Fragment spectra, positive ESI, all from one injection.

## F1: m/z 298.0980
VS [>70%]:
136.062 [C5H6N5+ loss of C6H10O3S]
M [10-30%]:
163.044 [C6H11O3S+ loss of C5H5N5],201.179
W [<10%]:
119.035 [C5H3N4+ loss of C6H13NO3S],125.129,137.059,159.009,159.067 [C8H7N4+ loss of C3H9NO3S],161.128,170.989,181.013,181.998,185.069,219.209,234.990,241.041 [C8H9N4O3S+ loss of C3H7N],248.956,251.735,256.961,257.256,258.958,263.050,272.884,272.999,292.995,298.095 [C11H16N5O3S+ precursor]
Interpretation: Tentatively 5'-methylthioadenosine, CSCC1OC(n2cnc3c(N)ncnc32)C(O)C1O or a related isomer (C11H15N5O3S, [M+H]+). (p = 0.56). RT = 70 s.
Ranked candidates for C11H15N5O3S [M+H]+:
5'-methylthioadenosine, CSCC1OC(n2cnc3c(N)ncnc32)C(O)C1O 0.36
CSC1C(O)C(CO)OC1n1cnc2c(N)ncnc21 0.10
CC1(n2cnc3c(N)ncnc32)OC(CO)C(O)C1S 0.06
none of these 0.48

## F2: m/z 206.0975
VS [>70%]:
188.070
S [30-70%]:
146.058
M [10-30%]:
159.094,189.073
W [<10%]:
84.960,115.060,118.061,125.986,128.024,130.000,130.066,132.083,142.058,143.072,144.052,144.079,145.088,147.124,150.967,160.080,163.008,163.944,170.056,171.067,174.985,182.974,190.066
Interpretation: Tentative composition C15H12N+. Possibly formed in the source. Much of the strong signal is not assigned to this ion. RT = 58 s

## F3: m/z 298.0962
VS [>70%]:
136.062 [C5H6N5+ loss of C6H10O3S]
M [10-30%]:
137.060 [C8H9O2+ loss of C3H7N5OS],163.045
W [<10%]:
82.942,97.027,120.067,140.043,141.125,149.092 [C5H13N2O3+ loss of C6H3N3S],168.923,178.036 [C6H4N5O2+ loss of C5H12OS],186.020,193.031,194.950,213.047,221.914,233.137,234.989,239.233,241.107,245.896,246.885,250.936,251.064,256.093,274.900,276.258,279.226,287.116,289.052,292.902,296.118
Interpretation: Tentatively 5'-methylthioadenosine, CSCC1OC(n2cnc3c(N)ncnc32)C(O)C1O (C11H15N5O3S, [M+H]+). Likely class: 5'-deoxyribonucleosides. (p = 0.56). RT = 65 s.
Ranked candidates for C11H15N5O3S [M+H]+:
5'-methylthioadenosine, CSCC1OC(n2cnc3c(N)ncnc32)C(O)C1O 0.56
CC1(n2cnc3c(N)ncnc32)OC(CO)C(O)C1S 0.07
CSC1C(O)C(CO)OC1n1cnc2c(N)ncnc21 0.07
none of these 0.30

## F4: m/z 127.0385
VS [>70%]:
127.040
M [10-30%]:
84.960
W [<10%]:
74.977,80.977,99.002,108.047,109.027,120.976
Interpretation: Tentative composition C6H7O3+. RT = 38 s

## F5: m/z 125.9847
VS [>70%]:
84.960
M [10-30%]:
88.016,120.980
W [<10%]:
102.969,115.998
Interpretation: Reads as calcium adduct ion (CaC3H4NO2+). (p = 0.89). RT = 113 s

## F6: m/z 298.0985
VS [>70%]:
136.061 [C5H6N5+ loss of C6H10O3S]
M [10-30%]:
137.066,173.989,296.158,298.095 [C11H16N5O3S+ precursor]
W [<10%]:
85.026,99.986 [C3H2NOS+ loss of C8H14N4O2],126.021,150.972,152.992,154.988,210.921,219.038,221.002,230.929,237.992,238.032,253.257,260.048,266.997,274.919,289.171
Interpretation: Tentatively 5'-methylthioadenosine, CSCC1OC(n2cnc3c(N)ncnc32)C(O)C1O (C11H15N5O3S, [M+H]+). A better scan would help confirm this. (p = 0.54). RT = 67 s.
Ranked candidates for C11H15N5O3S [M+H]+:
5'-methylthioadenosine, CSCC1OC(n2cnc3c(N)ncnc32)C(O)C1O 0.54
CSC1C(O)C(CO)OC1n1cnc2c(N)ncnc21 0.14
CC1(n2cnc3c(N)ncnc32)OC(CO)C(O)C1S 0.06
none of these 0.26

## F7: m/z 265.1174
VS [>70%]:
130.049 [C5H8NO3+ loss of C8H9NO]
M [10-30%]:
84.043 [C4H6NO+ loss of C9H11NO3],129.064,136.073,147.074,195.094,205.194,235.229,265.119 [C13H17N2O4+ precursor]
W [<10%]:
87.041,91.055 [C7H7+ loss of C6H10N2O4],120.078,131.057,136.930,139.008,148.074,157.102 [C12H13+ loss of CH4N2O4],196.065,210.937,213.984,218.924,219.092,225.983,248.053,248.084,248.114,258.926,262.881
Interpretation: Tentatively Phenylacetylglutamine, NC(=O)CCC(NC(=O)Cc1ccccc1)C(=O)O (C13H16N2O4, [M+H]+). Likely class: Carboxylic acids and derivatives. (p = 0.56). RT = 104 s.
Ranked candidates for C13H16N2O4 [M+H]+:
Phenylacetylglutamine, NC(=O)CCC(NC(=O)Cc1ccccc1)C(=O)O 0.56
none of these 0.44

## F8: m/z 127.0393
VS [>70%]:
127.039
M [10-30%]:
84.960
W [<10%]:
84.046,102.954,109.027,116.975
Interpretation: Tentative composition C6H7O3+. RT = 107 s

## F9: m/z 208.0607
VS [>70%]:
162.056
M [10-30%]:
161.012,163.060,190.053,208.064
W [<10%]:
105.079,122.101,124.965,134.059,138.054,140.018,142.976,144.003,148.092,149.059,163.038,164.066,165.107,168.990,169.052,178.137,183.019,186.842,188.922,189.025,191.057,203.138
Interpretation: Composition C10H10NO4+; not identified further. A better scan would help confirm this. RT = 93 s

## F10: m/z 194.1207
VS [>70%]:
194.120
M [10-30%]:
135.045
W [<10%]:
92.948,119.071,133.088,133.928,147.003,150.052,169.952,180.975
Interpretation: Tentative composition C8H20NO2S+. This ion alone may not settle the call. RT = 40 s

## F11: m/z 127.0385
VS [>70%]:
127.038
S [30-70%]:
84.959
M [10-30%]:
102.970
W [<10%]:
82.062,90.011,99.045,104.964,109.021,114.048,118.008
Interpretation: Tentative composition C6H7O3+. A better scan would help confirm this. RT = 76 s

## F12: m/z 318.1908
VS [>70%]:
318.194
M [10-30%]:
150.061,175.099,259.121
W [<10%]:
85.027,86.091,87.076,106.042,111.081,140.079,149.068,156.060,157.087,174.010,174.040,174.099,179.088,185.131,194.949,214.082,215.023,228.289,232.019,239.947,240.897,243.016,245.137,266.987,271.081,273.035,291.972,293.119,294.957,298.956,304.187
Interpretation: Composition C15H28NO6+; not identified further. A better scan would help confirm this. RT = 127 s

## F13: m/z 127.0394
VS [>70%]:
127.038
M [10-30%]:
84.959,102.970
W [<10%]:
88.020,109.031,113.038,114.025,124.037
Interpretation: Tentative composition C6H7O3+. The call may need more than this one scan. RT = 99 s

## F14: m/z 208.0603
VS [>70%]:
162.056 [C9H8NO2+ loss of CH2O2]
M [10-30%]:
134.065,165.112,190.050 [C10H8NO3+ loss of H2O],208.063 [C10H10NO4+ precursor]
W [<10%]:
84.041,84.959,119.053,125.992,136.996,143.996,144.045 [C9H6NO+ loss of CH2O2 + H2O],148.040 [C8H6NO2+ loss of C2H4O2],149.060,150.061,163.060,163.945,175.974,186.962
Interpretation: Likely formula C10H9NO4 ([M+H]+, ion C10H10NO4+). A better scan would help confirm this. (p = 0.92). RT = 97 s

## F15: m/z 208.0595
VS [>70%]:
162.055 [C9H8NO2+ loss of CH2O2]
M [10-30%]:
143.999,144.043,190.055,208.060 [C10H10NO4+ precursor]
W [<10%]:
97.989,99.047,107.085,124.069,132.909,134.061 [C8H8NO+ loss of C2H2O3],137.009,162.007,165.109,167.196,168.074,177.016,178.932,184.968,199.064
Interpretation: Likely formula C10H9NO4 ([M+H]+, ion C10H10NO4+). A better scan would help confirm this. (p = 0.72). RT = 94 s

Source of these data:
Species: Homo sapiens
Acquired on: impact
Preparation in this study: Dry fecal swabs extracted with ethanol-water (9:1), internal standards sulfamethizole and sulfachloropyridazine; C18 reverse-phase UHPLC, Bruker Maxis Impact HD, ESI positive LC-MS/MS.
This injection: time: day 0; clinical group: healthy; extract: ethanol-water (9:1); material: feces; method: C18 reverse phase, ESI positive, Maxis Impact HD
Study: Malawi Legume Study
